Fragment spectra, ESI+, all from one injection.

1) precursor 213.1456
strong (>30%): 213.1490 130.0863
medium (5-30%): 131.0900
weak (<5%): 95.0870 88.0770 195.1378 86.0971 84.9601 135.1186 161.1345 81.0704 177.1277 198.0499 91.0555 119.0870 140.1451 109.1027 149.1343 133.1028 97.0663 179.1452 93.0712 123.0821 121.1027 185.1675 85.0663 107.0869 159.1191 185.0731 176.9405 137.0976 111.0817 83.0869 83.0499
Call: No annotation. It comes off at 2.5 min.

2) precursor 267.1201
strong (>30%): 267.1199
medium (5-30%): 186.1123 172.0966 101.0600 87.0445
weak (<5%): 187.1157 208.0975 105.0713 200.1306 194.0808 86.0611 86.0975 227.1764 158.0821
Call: Small ions: 172.0966 C8H14NO3+, 101.0600 C5H9O2+, 87.0445 C4H7O2+. It comes off at 2.5 min.

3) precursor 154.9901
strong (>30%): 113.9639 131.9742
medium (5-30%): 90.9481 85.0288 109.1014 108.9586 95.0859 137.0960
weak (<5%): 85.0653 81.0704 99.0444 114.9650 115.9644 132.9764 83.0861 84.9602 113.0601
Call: Probably not a sample metabolite as such: iron adduct ion, FeC4H7N2O+. It comes off at 2.5 min.

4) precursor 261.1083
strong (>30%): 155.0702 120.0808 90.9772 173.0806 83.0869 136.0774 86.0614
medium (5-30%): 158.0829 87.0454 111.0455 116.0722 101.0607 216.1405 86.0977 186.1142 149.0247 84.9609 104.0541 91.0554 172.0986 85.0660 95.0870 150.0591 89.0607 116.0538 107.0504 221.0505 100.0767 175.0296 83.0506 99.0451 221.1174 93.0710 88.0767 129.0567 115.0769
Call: Small ions: 155.0702 C8H11O3+. It comes off at 2.5 min.

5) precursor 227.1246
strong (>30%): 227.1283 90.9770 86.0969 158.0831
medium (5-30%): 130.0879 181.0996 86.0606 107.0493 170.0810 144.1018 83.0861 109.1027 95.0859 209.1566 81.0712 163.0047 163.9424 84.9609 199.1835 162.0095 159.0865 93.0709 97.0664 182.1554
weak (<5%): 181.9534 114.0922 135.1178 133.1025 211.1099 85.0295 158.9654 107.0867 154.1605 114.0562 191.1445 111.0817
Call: Small ions: 170.0810 C8H12NO3+, 83.0861 C6H11+. It comes off at 2.6 min.

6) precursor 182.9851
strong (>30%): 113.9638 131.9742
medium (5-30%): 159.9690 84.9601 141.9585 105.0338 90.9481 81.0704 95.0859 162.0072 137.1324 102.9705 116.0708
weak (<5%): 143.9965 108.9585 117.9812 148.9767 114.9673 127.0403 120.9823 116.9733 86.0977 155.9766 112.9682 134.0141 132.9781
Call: Likely inorganic or metal-containing ion. It comes off at 2.6 min.

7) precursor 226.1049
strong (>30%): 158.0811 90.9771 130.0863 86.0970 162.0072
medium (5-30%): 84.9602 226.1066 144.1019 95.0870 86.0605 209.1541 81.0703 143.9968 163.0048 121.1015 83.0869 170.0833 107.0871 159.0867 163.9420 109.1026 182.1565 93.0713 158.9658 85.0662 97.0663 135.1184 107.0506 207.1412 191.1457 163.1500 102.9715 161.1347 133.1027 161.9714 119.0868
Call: Likely formula C9H17NO4 ([M+Na]+, ion C9H17NNaO4+). Another ion of the same compound would help confirm this. It comes off at 2.6 min.
Peaks:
226.1066 C9H17NNaO4+ precursor
158.0811 C7H12NO3+ (C2H5NaO lost)
144.1019 C7H14NO2+ (C2H3NaO2 lost)
130.0863 C6H12NO2+ (C3H5NaO2 lost)
121.1015 C9H13+ (H4NNaO4 lost)
86.0970 C5H12N+ (C4H5NaO4 lost)
86.0605 C4H8NO+ (C5H9NaO3 lost)
81.0703 C6H9+ (C3H8NNaO4 lost)

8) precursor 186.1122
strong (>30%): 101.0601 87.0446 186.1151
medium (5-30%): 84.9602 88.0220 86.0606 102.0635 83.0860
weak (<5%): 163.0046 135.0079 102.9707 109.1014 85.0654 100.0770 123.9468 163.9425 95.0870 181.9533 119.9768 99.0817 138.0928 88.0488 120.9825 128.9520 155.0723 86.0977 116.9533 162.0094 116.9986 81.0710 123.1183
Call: Tentative composition C9H16NO3+. It comes off at 2.7 min.
Peaks:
101.0601 C5H9O2+ (C4H7NO lost)
87.0446 C4H7O2+ (C5H9NO lost)
86.0606 C4H8NO+ (C5H8O2 lost)
83.0860 C6H11+ (C3H5NO3 lost)

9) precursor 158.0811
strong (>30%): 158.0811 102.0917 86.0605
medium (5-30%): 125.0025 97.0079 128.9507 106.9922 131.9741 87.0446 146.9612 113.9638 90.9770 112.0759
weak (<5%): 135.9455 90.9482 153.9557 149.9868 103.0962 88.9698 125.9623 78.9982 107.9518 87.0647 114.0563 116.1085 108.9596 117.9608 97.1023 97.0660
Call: Tentative composition C7H12NO3+. This spectrum alone may not be enough to confirm it. It comes off at 2.7 min.
Peaks:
158.0811 C7H12NO3+ precursor
112.0759 C6H10NO+ (CH2O2 lost)
102.0917 C5H12NO+ (C2O2 lost)
87.0446 C4H7O2+ (C3H5NO lost)
86.0605 C4H8NO+ (C3H4O2 lost)

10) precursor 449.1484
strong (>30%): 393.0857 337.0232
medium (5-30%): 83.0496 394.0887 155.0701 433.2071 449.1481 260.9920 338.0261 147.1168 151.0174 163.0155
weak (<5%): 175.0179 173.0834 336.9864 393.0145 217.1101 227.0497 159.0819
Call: [M+H]+ of C19H30O8P2; best candidate, uncertain: CC(C)(C)c1ccc(OP2(=O)OCC3(COP(=O)(O)OC3)CO2)c(C(C)(C)C)c1. It comes off at 2.7 min.
Structure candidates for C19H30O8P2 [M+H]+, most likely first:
CC(C)(C)c1ccc(OP2(=O)OCC3(COP(=O)(O)OC3)CO2)c(C(C)(C)C)c1 54%
none of these 46%
Peaks:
449.1481 C19H31O8P2+ precursor
393.0857 C15H23O8P2+ (C4H8 lost)
337.0232 C11H15O8P2+ (C8H16 lost)
260.9920 C5H11O8P2+ (C14H20 lost)
163.0155 C5H8O4P+
155.0701 C8H11O3+
147.1168 C11H15+
83.0496 C5H7O+

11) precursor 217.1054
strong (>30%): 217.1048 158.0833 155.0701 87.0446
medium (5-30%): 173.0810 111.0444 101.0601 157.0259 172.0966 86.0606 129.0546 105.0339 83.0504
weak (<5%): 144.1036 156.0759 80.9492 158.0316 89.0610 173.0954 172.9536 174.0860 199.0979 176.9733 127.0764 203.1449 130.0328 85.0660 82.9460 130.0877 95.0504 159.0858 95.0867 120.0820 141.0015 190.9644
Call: Tentative composition C9H14N4NaO+. This spectrum alone may not be enough to confirm it. It comes off at 2.8 min.

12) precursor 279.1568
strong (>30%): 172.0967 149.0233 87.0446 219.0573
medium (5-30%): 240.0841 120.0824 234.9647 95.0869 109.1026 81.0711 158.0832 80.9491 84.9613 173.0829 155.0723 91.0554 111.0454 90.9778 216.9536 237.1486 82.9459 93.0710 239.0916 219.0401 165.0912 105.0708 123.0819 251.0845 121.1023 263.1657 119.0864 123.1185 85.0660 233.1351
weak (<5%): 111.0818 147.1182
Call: Small ions: 172.0967 C8H14NO3+, 87.0446 C4H7O2+. It comes off at 2.8 min.

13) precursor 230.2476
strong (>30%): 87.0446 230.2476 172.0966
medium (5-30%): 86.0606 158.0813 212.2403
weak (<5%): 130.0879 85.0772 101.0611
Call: Tentative composition C14H32NO+. This spectrum alone may not be enough to confirm it. Some main peaks are unassigned, so the spectrum may be mixed. It comes off at 2.8 min.

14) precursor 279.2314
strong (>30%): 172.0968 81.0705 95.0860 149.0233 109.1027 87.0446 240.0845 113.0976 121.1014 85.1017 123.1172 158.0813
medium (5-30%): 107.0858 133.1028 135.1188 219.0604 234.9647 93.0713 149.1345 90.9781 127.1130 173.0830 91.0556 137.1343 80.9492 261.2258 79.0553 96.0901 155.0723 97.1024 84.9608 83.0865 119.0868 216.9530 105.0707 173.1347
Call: The ion is C18H31O2+. It comes off at 2.8 min.

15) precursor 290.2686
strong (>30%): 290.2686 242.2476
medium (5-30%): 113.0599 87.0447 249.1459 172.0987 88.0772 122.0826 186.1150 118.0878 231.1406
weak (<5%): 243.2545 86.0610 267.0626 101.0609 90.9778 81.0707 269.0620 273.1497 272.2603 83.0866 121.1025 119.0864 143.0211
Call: Tentative composition C16H36NO3+. It comes off at 2.8 min.
Structure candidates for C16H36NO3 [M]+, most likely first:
dodecyl-hydroxy-bis(2-hydroxyethyl)azanium, CCCCCCCCCCCC[N+](O)(CCO)CCO 37%
CCCCCCCCCCCC[N+](CO)(CO)CCO (in silico) 4%
none of these 59%
Peaks:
290.2686 C16H36NO3+ precursor
242.2476 C15H32NO+ (CH4O2 lost)
119.0864 C9H11+ (C7H25NO3 lost)
113.0599 C6H9O2+ (C10H27NO lost)
87.0447 C4H7O2+
86.0610 C4H8NO+
81.0707 C6H9+

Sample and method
Sample origin: Rothia sp.
Acquired on: Q-Exactive
Preparation in this study: Methanol extracts of Rothia isolates analysed by non-targeted LC-MS/MS on a Q-Exactive.
Extract: methanol
Strain: isolate 4
Title: Rothia Isolates
